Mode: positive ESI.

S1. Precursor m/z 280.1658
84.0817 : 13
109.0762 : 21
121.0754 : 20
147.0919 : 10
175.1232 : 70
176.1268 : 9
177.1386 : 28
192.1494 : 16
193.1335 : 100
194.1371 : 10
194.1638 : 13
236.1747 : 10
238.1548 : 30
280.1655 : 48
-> Likely formula C14H21N3O3 ([M+H]+, ion C14H22N3O3+). Eluted at 2.4 min.
Peak formulas, by exact mass: 280.1655 = C14H22N3O3+ precursor; 238.1548 = C12H20N3O2+ loss of C2H2O; 236.1747 = C13H22N3O+ loss of CO2; 194.1638 = C11H20N3+ loss of C3H2O3; 193.1335 = C11H17N2O+ loss of C3H5NO2; 192.1494 = C11H18N3+ loss of C3H4O3; 177.1386 = C11H17N2+ loss of C3H5NO3; 175.1232 = C11H15N2+ loss of C3H7NO3; 147.0919 = C9H11N2+ loss of C5H11NO3; 121.0754 = C7H9N2+ loss of C7H13NO3; 109.0762 = C6H9N2+ loss of C8H13NO3; 84.0817 = C5H10N+ loss of C9H12N2O3

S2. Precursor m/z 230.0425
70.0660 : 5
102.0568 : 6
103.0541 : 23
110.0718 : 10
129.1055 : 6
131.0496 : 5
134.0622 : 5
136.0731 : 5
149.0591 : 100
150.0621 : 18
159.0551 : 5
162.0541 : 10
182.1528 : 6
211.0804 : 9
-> Ion formula probably C7H13NNaO4S+. Another ion of the same compound would help confirm this. Some main peaks are unassigned, so the spectrum may be mixed. Eluted at 2.3 min.

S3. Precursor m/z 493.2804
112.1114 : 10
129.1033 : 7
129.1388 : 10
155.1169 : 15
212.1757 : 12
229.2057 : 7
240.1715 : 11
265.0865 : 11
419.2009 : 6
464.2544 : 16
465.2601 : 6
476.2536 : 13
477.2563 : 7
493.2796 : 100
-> [M+H]+ of C28H36N4O4; a weak lead is O=C1C2c3cc(ccc3OC2c2ccc(O)cc2)C2CC(O)=NCCCN1CCCCNCCCN2 or something close to it. Eluted at 2.6 min.
Structure candidates for C28H36N4O4 [M+H]+, most likely first: O=C1C2c3cc(ccc3OC2c2ccc(O)cc2)C2CC(O)=NCCCN1CCCCNCCCN2 0.42; O=C1CC2NCCCNCCCCN(CCCN1)C(=O)C1c3c(cccc32)OC1c1ccc(O)cc1 0.13; O=C1CC2NCCCNCCCCN(CCCN1)C(=O)C=Cc1ccc(O)c(c1)Oc1ccc2cc1 0.06; not listed 0.39
Peak formulas, by exact mass: 493.2796 = C28H37N4O4+ precursor; 476.2536 = C28H34N3O4+ loss of NH3; 464.2544 = C27H34N3O4+ loss of CH3N; 265.0865 = C17H13O3+; 212.1757 = C11H22N3O+; 155.1169 = C8H15N2O+; 129.1388 = C7H17N2+; 129.1033 = C6H13N2O+; 112.1114 = C7H14N+

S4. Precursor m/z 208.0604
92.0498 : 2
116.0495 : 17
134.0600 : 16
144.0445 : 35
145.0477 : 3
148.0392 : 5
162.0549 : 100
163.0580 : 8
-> Composition C10H10NO4+; not identified further. A better scan would help confirm this. Eluted at 2.4 min.
Peak formulas, by exact mass: 162.0549 = C9H8NO2+ loss of CH2O2; 148.0392 = C8H6NO2+ loss of C2H4O2; 144.0445 = C9H6NO+ loss of CH2O2 + H2O; 134.0600 = C8H8NO+ loss of C2H2O3; 116.0495 = C8H6N+ loss of C2H4O4

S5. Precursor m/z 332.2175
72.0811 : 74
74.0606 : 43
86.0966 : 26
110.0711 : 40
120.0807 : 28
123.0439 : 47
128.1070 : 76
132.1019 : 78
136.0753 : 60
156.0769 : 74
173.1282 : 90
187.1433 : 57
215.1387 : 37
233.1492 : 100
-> Likely formula C15H29N3O5 ([M+H]+, ion C15H30N3O5+). Likely class: Polypeptides. Eluted at 3.0 min.
Structure candidates for C15H29N3O5 [M+H]+, most likely first: Val-Thr-Ile, CCC(C)C(NC(=O)C(NC(=O)C(N)C(C)C)C(C)O)C(=O)O 0.09; Val-Thr-Leu, CC(C)CC(NC(=O)C(NC(=O)C(N)C(C)C)C(C)O)C(=O)O 0.04; not listed 0.87
Peak formulas, by exact mass: 233.1492 = C10H21N2O4+ loss of C5H9NO; 215.1387 = C10H19N2O3+ loss of C5H11NO2; 187.1433 = C9H19N2O2+ loss of C6H11NO3; 173.1282 = C8H17N2O2+ loss of C7H13NO3; 156.0769 = C6H10N3O2+ loss of C9H20O3; 136.0753 = C8H10NO+ loss of C7H20N2O4; 132.1019 = C6H14NO2+; 128.1070 = C7H14NO+; 120.0807 = C8H10N+; 110.0711 = C5H8N3+; 86.0966 = C5H12N+; 74.0606 = C3H8NO+; 72.0811 = C4H10N+

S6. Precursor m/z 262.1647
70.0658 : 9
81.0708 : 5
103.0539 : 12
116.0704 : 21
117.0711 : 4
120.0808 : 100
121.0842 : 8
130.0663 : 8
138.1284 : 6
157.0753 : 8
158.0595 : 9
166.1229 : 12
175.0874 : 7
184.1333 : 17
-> Likely formula C12H23NO5 ([M+H]+, ion C12H24NO5+). Eluted at 2.8 min.
Peak formulas, by exact mass: 184.1333 = C10H18NO2+ loss of C2H6O3; 166.1229 = C10H16NO+ loss of C2H8O4; 138.1284 = C9H16N+ loss of C3H8O5; 120.0808 = C8H10N+ loss of C4H14O5; 116.0704 = C5H10NO2+ loss of C7H14O3; 103.0539 = C8H7+ loss of C4H17NO5; 81.0708 = C6H9+ loss of C6H15NO5; 70.0658 = C4H8N+ loss of C8H16O5

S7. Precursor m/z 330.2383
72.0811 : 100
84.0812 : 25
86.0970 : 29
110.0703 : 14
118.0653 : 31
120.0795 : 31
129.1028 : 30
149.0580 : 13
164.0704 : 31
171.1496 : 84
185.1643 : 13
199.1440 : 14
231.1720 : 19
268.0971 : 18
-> Likely formula C16H31N3O4 ([M+H]+, ion C16H32N3O4+). A better scan would help confirm this. Eluted at 3.1 min.
Peak formulas, by exact mass: 199.1440 = C10H19N2O2+ loss of C6H13NO2; 185.1643 = C10H21N2O+ loss of C6H11NO3; 171.1496 = C9H19N2O+ loss of C7H13NO3; 164.0704 = C9H10NO2+ loss of C7H22N2O2; 149.0580 = C9H9O2+ loss of C7H23N3O2; 129.1028 = C6H13N2O+; 120.0795 = C8H10N+; 118.0653 = C8H8N+; 110.0703 = C5H8N3+; 86.0970 = C5H12N+; 84.0812 = C5H10N+; 72.0811 = C4H10N+

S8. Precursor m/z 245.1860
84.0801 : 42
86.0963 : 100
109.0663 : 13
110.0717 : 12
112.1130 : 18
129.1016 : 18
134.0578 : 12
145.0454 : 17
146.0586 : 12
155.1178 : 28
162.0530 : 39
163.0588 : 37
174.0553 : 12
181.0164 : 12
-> Likely formula C12H24N2O3 ([M+H]+, ion C12H25N2O3+). Likely class: Carboxylic acids and derivatives. A better scan would help confirm this. Eluted at 2.5 min.
Peak formulas, by exact mass: 155.1178 = C8H15N2O+ loss of C4H10O2; 129.1016 = C6H13N2O+ loss of C6H12O2; 112.1130 = C7H14N+ loss of C5H11NO3; 86.0963 = C5H12N+ loss of C7H13NO3; 84.0801 = C5H10N+ loss of C7H15NO3

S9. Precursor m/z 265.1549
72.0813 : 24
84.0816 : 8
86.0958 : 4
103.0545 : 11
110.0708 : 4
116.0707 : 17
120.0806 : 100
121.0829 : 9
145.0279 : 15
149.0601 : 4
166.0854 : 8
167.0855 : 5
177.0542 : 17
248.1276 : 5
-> [M+H]+ of C14H20N2O3; probably Phenylalanylvaline, CC(C)C(NC(=O)C(N)Cc1ccccc1)C(=O)O or a near isomer. Likely class: Carboxylic acids and derivatives. Eluted at 2.7 min.
Structure candidates for C14H20N2O3 [M+H]+, most likely first: Phenylalanylvaline, CC(C)C(NC(=O)C(N)Cc1ccccc1)C(=O)O 0.46; not listed 0.54
Peak formulas, by exact mass: 248.1276 = C14H18NO3+ loss of NH3; 177.0542 = C10H9O3+ loss of C4H12N2; 167.0855 = C13H11+ loss of CH10N2O3; 166.0854 = C9H12NO2+ loss of C5H9NO; 149.0601 = C9H9O2+ loss of C5H12N2O; 145.0279 = C9H5O2+ loss of C5H16N2O; 120.0806 = C8H10N+ loss of C6H11NO3; 116.0707 = C5H10NO2+ loss of C9H11NO; 103.0545 = C8H7+ loss of C6H14N2O3; 86.0958 = C5H12N+ loss of C9H9NO3; 84.0816 = C5H10N+ loss of C9H11NO3; 72.0813 = C4H10N+ loss of C10H11NO3

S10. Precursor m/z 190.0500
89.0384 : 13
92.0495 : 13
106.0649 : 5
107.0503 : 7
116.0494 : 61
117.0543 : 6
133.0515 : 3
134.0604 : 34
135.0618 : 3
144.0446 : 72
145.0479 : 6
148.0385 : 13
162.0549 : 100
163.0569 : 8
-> Likely metal adduct ion. Eluted at 2.4 min.

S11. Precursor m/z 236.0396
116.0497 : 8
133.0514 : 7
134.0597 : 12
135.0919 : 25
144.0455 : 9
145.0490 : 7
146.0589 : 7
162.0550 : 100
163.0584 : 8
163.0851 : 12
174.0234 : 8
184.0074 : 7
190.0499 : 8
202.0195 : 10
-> By mass alone: 116.0497 C8H6N+. Formula candidates: C8H11FNO4S+ (score 0.15, explains 59%). Eluted at 2.4 min.

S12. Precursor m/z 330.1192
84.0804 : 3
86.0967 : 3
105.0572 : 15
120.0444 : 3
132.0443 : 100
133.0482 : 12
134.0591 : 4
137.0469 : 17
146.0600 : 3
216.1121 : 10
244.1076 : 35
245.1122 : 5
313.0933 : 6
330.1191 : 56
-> Likely formula C15H15N5O4 ([M+H]+, ion C15H16N5O4+). A better scan would help confirm this. Eluted at 2.8 min.
Peak formulas, by exact mass: 330.1191 = C15H16N5O4+ precursor; 313.0933 = C15H13N4O4+ loss of NH3; 244.1076 = C13H14N3O2+ loss of C2H2N2O2; 216.1121 = C12H14N3O+ loss of C3H2N2O3; 132.0443 = C8H6NO+ loss of C7H10N4O3

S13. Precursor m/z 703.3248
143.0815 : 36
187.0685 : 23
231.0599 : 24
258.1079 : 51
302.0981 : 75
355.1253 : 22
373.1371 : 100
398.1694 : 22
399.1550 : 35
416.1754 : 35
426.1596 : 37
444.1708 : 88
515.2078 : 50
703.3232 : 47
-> Likely formula C28H46N8O13 ([M+H]+, ion C28H47N8O13+). Likely class: Polypeptides. Eluted at 2.9 min.
Peak formulas, by exact mass: 703.3232 = C28H47N8O13+ precursor; 399.1550 = C10H23N8O9+; 143.0815 = C6H11N2O2+

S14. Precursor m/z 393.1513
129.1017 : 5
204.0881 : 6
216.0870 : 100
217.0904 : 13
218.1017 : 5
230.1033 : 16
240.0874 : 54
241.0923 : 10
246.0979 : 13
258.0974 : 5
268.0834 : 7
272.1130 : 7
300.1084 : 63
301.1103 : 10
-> [M+H]+ of C16H20N6O6; best candidate, uncertain: COC(=O)NC(C(=O)OC)C(O)Cc1c(C)nc2n(C)c3nc[nH]c3c(=O)n12. Likely class: Carboxylic acids and derivatives. Eluted at 3.0 min.
Structure candidates for C16H20N6O6 [M+H]+, most likely first: COC(=O)NC(C(=O)OC)C(O)Cc1c(C)nc2n(C)c3nc[nH]c3c(=O)n12 0.65; COC(=O)NC(CC(O)c1c(C)nc2n(C)c3nc[nH]c3c(=O)n12)C(=O)OC (in silico) 0.03; not listed 0.32
Peak formulas, by exact mass: 300.1084 = C14H14N5O3+ loss of C2H7NO3; 268.0834 = C13H10N5O2+ loss of C3H11NO4; 204.0881 = C9H10N5O+ loss of C7H11NO5; 129.1017 = C6H13N2O+

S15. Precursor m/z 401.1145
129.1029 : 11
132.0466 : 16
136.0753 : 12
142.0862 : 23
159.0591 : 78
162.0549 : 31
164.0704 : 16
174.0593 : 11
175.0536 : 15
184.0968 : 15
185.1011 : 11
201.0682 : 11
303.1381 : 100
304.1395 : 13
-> [M+H]+ of C13H25N2O8PS; best candidate, uncertain: S-acetylphosphopantotheine, CC(=O)SCCNC(=O)CCNC(=O)C(O)C(C)(C)COP(=O)(O)O. Likely class: Carboxylic acids and derivatives. Eluted at 2.5 min.
Structure candidates for C13H25N2O8PS [M+H]+, most likely first: S-acetylphosphopantotheine, CC(=O)SCCNC(=O)CCNC(=O)C(O)C(C)(C)COP(=O)(O)O 0.58; CC(=O)SCCNC(=O)CCNC(=O)C(O)CC(C)(C)OP(=O)(O)O 0.03; not listed 0.39
Peak formulas, by exact mass: 303.1381 = C13H23N2O4S+ loss of H3PO4; 184.0968 = C9H14NO3+; 175.0536 = C6H11N2O2S+; 164.0704 = C9H10NO2+; 162.0549 = C9H8NO2+; 159.0591 = C6H11N2OS+; 142.0862 = C7H12NO2+; 136.0753 = C8H10NO+; 132.0466 = C5H10NOS+; 129.1029 = C6H13N2O+

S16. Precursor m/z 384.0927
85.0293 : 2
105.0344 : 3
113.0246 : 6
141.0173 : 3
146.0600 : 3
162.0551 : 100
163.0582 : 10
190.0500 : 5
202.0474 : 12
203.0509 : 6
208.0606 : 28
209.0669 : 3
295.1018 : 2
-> Likely formula C16H17NO10 ([M+H]+, ion C16H18NO10+). Likely class: Organooxygen compounds. A better scan would help confirm this. Eluted at 2.2 min.
Peak formulas, by exact mass: 208.0606 = C10H10NO4+ loss of C6H8O6; 202.0474 = C11H8NO3+ loss of C5H10O7; 190.0500 = C10H8NO3+ loss of C6H10O7; 162.0551 = C9H8NO2+

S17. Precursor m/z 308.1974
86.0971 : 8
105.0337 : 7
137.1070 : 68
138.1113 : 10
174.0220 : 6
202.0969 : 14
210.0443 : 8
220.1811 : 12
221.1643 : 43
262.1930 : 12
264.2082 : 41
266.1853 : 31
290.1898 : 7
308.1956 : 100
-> Likely formula C16H25N3O3 ([M+H]+, ion C16H26N3O3+). A better scan would help confirm this. Eluted at 2.2 min.
Peak formulas, by exact mass: 308.1956 = C16H26N3O3+ precursor; 266.1853 = C14H24N3O2+ loss of C2H2O; 264.2082 = C15H26N3O+ loss of CO2; 221.1643 = C13H21N2O+ loss of C3H5NO2; 137.1070 = C8H13N2+ loss of C8H13NO3; 105.0337 = C7H5O+; 86.0971 = C5H12N+

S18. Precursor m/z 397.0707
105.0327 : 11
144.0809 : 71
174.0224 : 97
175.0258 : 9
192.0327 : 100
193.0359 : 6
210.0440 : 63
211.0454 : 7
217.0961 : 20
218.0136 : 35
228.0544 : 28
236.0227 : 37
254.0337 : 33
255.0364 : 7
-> By mass alone: 144.0809 C10H10N+. Formula candidates: C16H17N2O8S+ (score 0.09, explains 100%). Eluted at 2.1 min.

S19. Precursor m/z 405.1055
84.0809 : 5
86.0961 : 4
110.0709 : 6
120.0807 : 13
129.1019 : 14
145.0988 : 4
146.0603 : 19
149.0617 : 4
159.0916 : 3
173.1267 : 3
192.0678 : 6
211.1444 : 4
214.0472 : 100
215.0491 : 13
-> [2M+Na]+ of C10H9NO3; best candidate, uncertain: (2-oxo-2,3-dihydro-1H-indol-3-yl)acetic acid, O=C(O)CC1C(O)=Nc2ccccc21. Another ion of the same compound would help confirm this. Eluted at 2.9 min.
Peak formulas, by exact mass: 146.0603 = C9H8NO+; 120.0807 = C8H10N+; 84.0809 = C5H10N+

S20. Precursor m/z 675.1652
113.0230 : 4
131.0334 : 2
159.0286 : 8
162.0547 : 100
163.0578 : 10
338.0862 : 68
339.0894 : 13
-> Ion formula probably C30H31N2O16+. Eluted at 2.8 min.
Peak formulas, by exact mass: 338.0862 = C15H16NO8+; 162.0547 = C9H8NO2+; 159.0286 = C6H7O5+; 113.0230 = C5H5O3+

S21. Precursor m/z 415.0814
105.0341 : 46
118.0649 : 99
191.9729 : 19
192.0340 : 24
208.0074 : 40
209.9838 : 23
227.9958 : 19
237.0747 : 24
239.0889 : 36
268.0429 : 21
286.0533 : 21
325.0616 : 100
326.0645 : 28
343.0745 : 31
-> By mass alone: 118.0649 C8H8N+. Formula candidates: C16H19N2O9S+ (score 0.12, explains 100%). Eluted at 2.1 min.

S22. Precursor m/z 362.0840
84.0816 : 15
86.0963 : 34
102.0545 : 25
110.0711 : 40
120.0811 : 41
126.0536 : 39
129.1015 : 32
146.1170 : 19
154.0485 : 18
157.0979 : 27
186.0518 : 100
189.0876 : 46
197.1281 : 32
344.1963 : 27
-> Likely formula C15H17NO8 ([M+Na]+, ion C15H17NNaO8+). Another ion of the same compound would help confirm this. Eluted at 3.0 min.
Peak formulas, by exact mass: 189.0876 = C10H14NaO2+ loss of C5H3NO6; 186.0518 = C9H9NNaO2+ loss of C6H8O6; 154.0485 = C7H8NO3+; 120.0811 = C8H10N+; 102.0545 = C4H8NO2+; 86.0963 = C5H12N+; 84.0816 = C5H10N+

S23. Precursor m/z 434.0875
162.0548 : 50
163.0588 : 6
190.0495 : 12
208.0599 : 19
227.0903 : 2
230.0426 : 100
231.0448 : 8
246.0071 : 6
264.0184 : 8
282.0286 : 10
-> Formula candidates: C15H20N3O10S+ (score 0.09, explains 100%). Eluted at 2.5 min.

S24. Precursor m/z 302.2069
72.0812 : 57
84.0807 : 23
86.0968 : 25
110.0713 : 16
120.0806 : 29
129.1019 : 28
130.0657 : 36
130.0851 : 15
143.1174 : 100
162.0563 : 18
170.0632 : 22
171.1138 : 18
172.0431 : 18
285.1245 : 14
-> Likely formula C14H27N3O4 ([M+H]+, ion C14H28N3O4+). A better scan would help confirm this. Eluted at 2.8 min.
Structure candidates for C14H27N3O4 [M+H]+, most likely first: Ala-Leu-Val, CC(C)CC(NC(=O)C(C)N)C(=O)NC(C(=O)O)C(C)C 0.11; Ala-Ile-Val, CCC(C)C(NC(=O)C(C)N)C(=O)NC(C(=O)O)C(C)C 0.10; Leu-Ala-Val, CC(C)CC(N)C(=O)NC(C)C(=O)NC(C(=O)O)C(C)C 0.03; not listed 0.76
Peak formulas, by exact mass: 143.1174 = C7H15N2O+ loss of C7H13NO3; 130.0851 = C6H12NO2+ loss of C8H16N2O2; 130.0657 = C9H8N+ loss of C5H20N2O4; 129.1019 = C6H13N2O+ loss of C8H15NO3; 120.0806 = C8H10N+ loss of C6H18N2O4; 110.0713 = C5H8N3+ loss of C9H20O4; 86.0968 = C5H12N+; 84.0807 = C5H10N+; 72.0812 = C4H10N+

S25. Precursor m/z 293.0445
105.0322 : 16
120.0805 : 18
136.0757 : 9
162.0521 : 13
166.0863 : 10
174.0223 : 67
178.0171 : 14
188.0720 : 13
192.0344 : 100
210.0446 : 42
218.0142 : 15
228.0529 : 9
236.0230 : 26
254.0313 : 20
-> Neutral losses: C2H5NO2 to 218.0142. Eluted at 2.2 min.

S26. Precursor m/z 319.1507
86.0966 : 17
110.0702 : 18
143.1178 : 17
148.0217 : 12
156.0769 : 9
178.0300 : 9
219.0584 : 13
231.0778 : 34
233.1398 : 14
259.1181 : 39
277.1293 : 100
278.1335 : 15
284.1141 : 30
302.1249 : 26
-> Ion formula probably C14H19N6O3+. A better scan would help confirm this. Eluted at 2.7 min.
Peak formulas, by exact mass: 302.1249 = C14H16N5O3+ loss of NH3; 284.1141 = C14H14N5O2+ loss of H2O + NH3; 277.1293 = C13H17N4O3+ loss of CH2N2; 259.1181 = C13H15N4O2+ loss of CH4N2O; 233.1398 = C12H17N4O+ loss of C2H2N2O2; 156.0769 = C6H10N3O2+ loss of C8H9N3O; 143.1178 = C7H15N2O+ loss of C7H4N4O2; 110.0702 = C5H8N3+; 86.0966 = C5H12N+

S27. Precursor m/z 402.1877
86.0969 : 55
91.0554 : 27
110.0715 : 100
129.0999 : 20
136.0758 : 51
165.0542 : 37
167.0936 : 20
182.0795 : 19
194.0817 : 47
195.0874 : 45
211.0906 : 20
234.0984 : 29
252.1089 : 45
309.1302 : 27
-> By mass alone: 86.0969 C5H12N+. Commonly read as 86.0969 (leucine or isoleucine immonium), though other structures fit. Eluted at 2.6 min.

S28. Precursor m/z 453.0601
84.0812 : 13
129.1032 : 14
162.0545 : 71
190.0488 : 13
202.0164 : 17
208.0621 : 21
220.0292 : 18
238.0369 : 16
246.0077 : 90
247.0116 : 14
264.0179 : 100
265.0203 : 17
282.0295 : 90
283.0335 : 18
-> By mass alone: 129.1032 C6H13N2O+, 84.0812 C5H10N+. Eluted at 2.5 min.

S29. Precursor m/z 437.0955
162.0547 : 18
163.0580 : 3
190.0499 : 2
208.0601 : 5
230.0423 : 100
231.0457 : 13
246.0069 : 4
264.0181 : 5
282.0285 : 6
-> Ion formula probably C20H18N2NaO8+. Eluted at 2.4 min.
Peak formulas, by exact mass: 208.0601 = C10H10NO4+; 162.0547 = C9H8NO2+

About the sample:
Organism or sample type: Mus musculus
Acquired on: maXis
Preparation in this study: Fecal samples extracted with methanol; C18 reversed-phase UHPLC, Bruker maXis Impact, positive polarity LC-MS/MS.
Material: feces
Method: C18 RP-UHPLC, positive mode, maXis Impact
Extract: methanol
Title: SEED Mouse Fecal
Accession: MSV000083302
